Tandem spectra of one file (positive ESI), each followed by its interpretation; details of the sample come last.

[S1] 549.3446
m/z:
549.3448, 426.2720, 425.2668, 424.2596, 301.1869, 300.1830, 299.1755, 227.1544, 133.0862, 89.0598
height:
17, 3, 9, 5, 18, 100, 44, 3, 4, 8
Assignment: Likely formula C32H44N4O4 ([M+H]+, ion C32H45N4O4+). Likely class: Tetrapyrroles and derivatives. A better scan would help confirm this. Confidence 0.88. Observed at 222 s.
Peak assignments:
  m/z 299.1755 C18H23N2O2+
  m/z 300.1830 C18H24N2O2+•
  m/z 424.2596 C25H34N3O3+
  m/z 549.3448 C32H45N4O4+ (precursor)

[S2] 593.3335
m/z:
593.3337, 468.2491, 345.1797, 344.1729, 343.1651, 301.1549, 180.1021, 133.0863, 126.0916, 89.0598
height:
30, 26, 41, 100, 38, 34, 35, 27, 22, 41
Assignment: Likely formula C33H44N4O6 ([M+H]+, ion C33H45N4O6+). Confidence 0.75. Observed at 222 s.
Peak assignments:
  m/z 126.0916 C7H12NO+
  m/z 180.1021 C10H14NO2+
  m/z 301.1549 C17H21N2O3+
  m/z 343.1651 C19H23N2O4+
  m/z 344.1729 C19H24N2O4+•
  m/z 468.2491 C26H34N3O5+
  m/z 593.3337 C33H45N4O6+ (precursor)
Ranked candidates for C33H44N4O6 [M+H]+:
  Urobilinogen, CCC1=C(C)C(Cc2[nH]c(Cc3[nH]c(CC4NC(=O)C(C)=C4CC)c(C)c3CCC(=O)O)c(CCC(=O)O)c2C)NC1=O, p=0.48
  CCC=C(C)C(Cc1[nH]c(C=C2N=C(CC3NC(=O)C(C)=C3CC)C(C)=C2CCC(=O)O)c(CCC(=O)O)c1C)NC=O, p=0.04
  not listed, p=0.48

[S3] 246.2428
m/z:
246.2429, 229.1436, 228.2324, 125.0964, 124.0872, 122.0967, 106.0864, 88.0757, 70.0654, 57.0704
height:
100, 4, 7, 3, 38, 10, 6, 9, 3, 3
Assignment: Ion formula C14H32NO2+; adduct and structure open. Observed at 222 s.

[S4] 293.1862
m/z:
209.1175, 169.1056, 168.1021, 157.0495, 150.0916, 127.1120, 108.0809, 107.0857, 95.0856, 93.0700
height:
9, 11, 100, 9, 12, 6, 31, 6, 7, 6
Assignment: Ion formula probably C16H25N2O3+. This spectrum alone may not be enough to confirm it. Confidence 0.61. Observed at 223 s.
Peak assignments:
  m/z 93.0700 C7H9+
  m/z 95.0856 C7H11+
  m/z 107.0857 C8H11+
  m/z 108.0809 C7H10N+
  m/z 127.1120 C8H15O+
  m/z 150.0916 C9H12NO+
  m/z 168.1021 C9H14NO2+
  m/z 209.1175 C12H17O3+ (C4H8N2 lost)

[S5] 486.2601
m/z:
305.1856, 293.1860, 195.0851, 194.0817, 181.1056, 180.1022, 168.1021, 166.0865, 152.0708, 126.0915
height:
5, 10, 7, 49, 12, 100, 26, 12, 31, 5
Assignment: Likely formula C26H35N3O6 ([M+H]+, ion C26H36N3O6+). Confidence 0.80. Observed at 225 s.
Peak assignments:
  m/z 126.0915 C7H12NO+
  m/z 152.0708 C8H10NO2+
  m/z 166.0865 C9H12NO2+
  m/z 168.1021 C9H14NO2+
  m/z 180.1022 C10H14NO2+
  m/z 194.0817 C10H12NO3+
  m/z 293.1860 C16H25N2O3+
  m/z 305.1856 C17H25N2O3+
Ranked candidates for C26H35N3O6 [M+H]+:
  CCC1C(=O)NC(Cc2[nH]c(Cc3[nH]c(C=O)c(C)c3CCC(=O)O)c(CCC(=O)O)c2C)C1C (in silico), p=0.12
  not listed, p=0.88

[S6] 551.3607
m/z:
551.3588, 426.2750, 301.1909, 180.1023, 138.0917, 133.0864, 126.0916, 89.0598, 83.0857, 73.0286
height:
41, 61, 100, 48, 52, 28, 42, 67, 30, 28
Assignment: Low-mass fragments fit 138.0917 C8H12NO+, 133.0864 C6H13O3+, 126.0916 C7H12NO+, 89.0598 C4H9O2+, 83.0857 C6H11+, 73.0286 C3H5O2+. No formula scored well. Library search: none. Observed at 225 s.

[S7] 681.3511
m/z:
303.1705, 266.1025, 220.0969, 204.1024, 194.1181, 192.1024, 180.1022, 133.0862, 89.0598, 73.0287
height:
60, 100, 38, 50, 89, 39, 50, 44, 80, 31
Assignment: Low-mass fragments fit 133.0862 C6H13O3+, 89.0598 C4H9O2+, 73.0287 C3H5O2+. No formula scored well. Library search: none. Observed at 226 s.

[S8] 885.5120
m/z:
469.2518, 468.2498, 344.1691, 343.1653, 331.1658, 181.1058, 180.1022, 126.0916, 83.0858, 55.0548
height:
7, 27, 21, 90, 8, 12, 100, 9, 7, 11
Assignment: Low-mass fragments fit 126.0916 C7H12NO+, 83.0858 C6H11+, 55.0548 C4H7+. No formula scored well. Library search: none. Observed at 227 s.

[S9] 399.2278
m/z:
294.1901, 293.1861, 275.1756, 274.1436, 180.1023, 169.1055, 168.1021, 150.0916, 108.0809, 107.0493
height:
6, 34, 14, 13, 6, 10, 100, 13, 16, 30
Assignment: Likely formula C23H30N2O4 ([M+H]+, ion C23H31N2O4+). Confidence 0.85. Observed at 228 s.
Peak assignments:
  m/z 107.0493 C7H7O+
  m/z 108.0809 C7H10N+
  m/z 150.0916 C9H12NO+
  m/z 168.1021 C9H14NO2+
  m/z 180.1023 C10H14NO2+
  m/z 274.1436 C16H20NO3+
  m/z 275.1756 C16H23N2O2+
  m/z 293.1861 C16H25N2O3+

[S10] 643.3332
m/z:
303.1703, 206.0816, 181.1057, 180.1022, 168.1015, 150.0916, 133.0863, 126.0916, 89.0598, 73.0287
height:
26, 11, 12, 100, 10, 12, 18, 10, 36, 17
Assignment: Ion formula probably C28H47N6O11+. This spectrum alone may not be enough to confirm it. Confidence 0.64. Observed at 229 s.
Peak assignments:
  m/z 73.0287 C3H5O2+
  m/z 89.0598 C4H9O2+
  m/z 126.0916 C7H12NO+
  m/z 133.0863 C6H13O3+
  m/z 150.0916 C9H12NO+
  m/z 168.1015 C9H14NO2+
  m/z 180.1022 C10H14NO2+
  m/z 206.0816 C11H12NO3+
  m/z 303.1703 C17H23N2O3+

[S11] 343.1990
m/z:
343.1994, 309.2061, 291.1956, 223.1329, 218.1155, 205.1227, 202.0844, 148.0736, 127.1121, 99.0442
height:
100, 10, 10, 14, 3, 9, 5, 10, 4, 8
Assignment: Ion formula probably C18H28N2NaO3+. This ion alone may not settle the call. Confidence 0.79. Observed at 230 s.
Peak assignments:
  m/z 99.0442 C5H7O2+
  m/z 127.1121 C8H15O+
  m/z 148.0736 C7H11NNaO+
  m/z 202.0844 C10H13NNaO2+
  m/z 205.1227 C13H17O2+
  m/z 218.1155 C11H17NNaO2+
  m/z 223.1329 C13H19O3+
  m/z 291.1956 C18H27O3+ (HN2Na lost)
  m/z 343.1994 C18H28N2NaO3+ (precursor)

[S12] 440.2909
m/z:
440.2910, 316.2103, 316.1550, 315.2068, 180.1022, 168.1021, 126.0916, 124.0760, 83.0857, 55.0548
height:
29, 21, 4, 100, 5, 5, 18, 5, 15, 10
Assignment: Low-mass fragments fit 126.0916 C7H12NO+, 124.0760 C7H10NO+, 83.0857 C6H11+, 55.0548 C4H7+. Formula candidates: C26H38N3O3+ (score 0.31, explains 79%). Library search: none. Observed at 230 s.

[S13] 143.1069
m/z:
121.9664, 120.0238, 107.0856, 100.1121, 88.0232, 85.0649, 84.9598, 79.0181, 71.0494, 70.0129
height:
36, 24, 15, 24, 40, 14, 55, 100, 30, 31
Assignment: Likely formula C8H14O2 ([M+H]+, ion C8H15O2+). Some main peaks are unassigned, so the spectrum may be mixed. Observed at 231 s.

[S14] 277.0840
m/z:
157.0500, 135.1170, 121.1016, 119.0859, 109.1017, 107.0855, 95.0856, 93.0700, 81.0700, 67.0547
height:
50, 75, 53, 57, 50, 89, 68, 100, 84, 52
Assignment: Low-mass fragments fit 157.0500 C7H9O4+, 135.1170 C10H15+, 121.1016 C9H13+, 119.0859 C9H11+, 109.1017 C8H13+, 107.0855 C8H11+, 95.0856 C7H11+, 93.0700 C7H9+, 81.0700 C6H9+, 67.0547 C5H7+. Formula candidates: C11H18O6P+ (score 0.49, explains 91%). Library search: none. Observed at 231 s.

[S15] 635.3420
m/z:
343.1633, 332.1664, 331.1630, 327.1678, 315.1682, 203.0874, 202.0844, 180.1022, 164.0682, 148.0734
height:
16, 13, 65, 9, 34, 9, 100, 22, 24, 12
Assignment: Likely formula C33H48N4O7 ([M+Na]+, ion C33H48N4NaO7+). Likely class: Tetrapyrroles and derivatives. Confidence 0.83. Observed at 233 s.
Peak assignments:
  m/z 148.0734 C7H11NNaO+
  m/z 164.0682 C7H11NNaO2+
  m/z 180.1022 C10H14NO2+
  m/z 202.0844 C10H13NNaO2+
  m/z 315.1682 C16H24N2NaO3+
  m/z 343.1633 C17H24N2NaO4+
